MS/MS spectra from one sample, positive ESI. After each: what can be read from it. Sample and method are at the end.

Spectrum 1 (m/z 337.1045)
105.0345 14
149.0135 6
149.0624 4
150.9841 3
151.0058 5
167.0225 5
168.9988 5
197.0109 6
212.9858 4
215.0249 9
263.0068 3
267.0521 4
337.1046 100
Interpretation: Ion formula probably C18H18NaO5+. A better scan would help confirm this. Elutes at 12.5 min.

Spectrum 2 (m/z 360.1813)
105.0330 73 C7H5O+
106.0369 5
149.0576 10
163.0758 100 C10H11O2+
164.0805 12
Interpretation: Tentatively Di(propylene glycol) dibenzoate, CC(COCC(C)OC(=O)c1ccccc1)OC(=O)c1ccccc1 (C20H22O5, [M+NH4]+). Likely class: Benzene and substituted derivatives. Elutes at 12.5 min.
Possible structures for C20H22O5 [M+NH4]+ (probability): Di(propylene glycol) dibenzoate, CC(COCC(C)OC(=O)c1ccccc1)OC(=O)c1ccccc1: 0.63; 2-(2-benzoyloxypropoxy)propyl benzoate, CC(COC(=O)c1ccccc1)OCC(C)OC(=O)c1ccccc1: 0.14; 2-(1-benzoyloxypropan-2-yloxy)propyl benzoate, CC(COC(=O)c1ccccc1)OC(C)COC(=O)c1ccccc1: 0.06; 3-(3-benzoyloxypropoxy)propyl benzoate, O=C(OCCCOCCCOC(=O)c1ccccc1)c1ccccc1: 0.04; something else: 0.13

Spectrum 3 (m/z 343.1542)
95.0487 2
105.0336 100 C7H5O+
106.0373 9
149.0611 8 C9H9O2+
150.9864 3
163.0756 96 C10H11O2+
164.0778 11
168.9968 2
239.0001 3
Interpretation: Tentatively Di(propylene glycol) dibenzoate, CC(COCC(C)OC(=O)c1ccccc1)OC(=O)c1ccccc1 (C20H22O5, [M+H]+). Likely class: Benzene and substituted derivatives. Elutes at 12.5 min.
Possible structures for C20H22O5 [M+H]+ (probability): Di(propylene glycol) dibenzoate, CC(COCC(C)OC(=O)c1ccccc1)OC(=O)c1ccccc1: 0.60; 2-(2-benzoyloxypropoxy)propyl benzoate, CC(COC(=O)c1ccccc1)OCC(C)OC(=O)c1ccccc1: 0.11; 3-(3-benzoyloxypropoxy)propyl benzoate, O=C(OCCCOCCCOC(=O)c1ccccc1)c1ccccc1: 0.10; 2-(1-benzoyloxypropan-2-yloxy)propyl benzoate, CC(COC(=O)c1ccccc1)OC(C)COC(=O)c1ccccc1: 0.09; something else: 0.10

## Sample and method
Species: Homo sapiens
Acquired on: maXis
Preparation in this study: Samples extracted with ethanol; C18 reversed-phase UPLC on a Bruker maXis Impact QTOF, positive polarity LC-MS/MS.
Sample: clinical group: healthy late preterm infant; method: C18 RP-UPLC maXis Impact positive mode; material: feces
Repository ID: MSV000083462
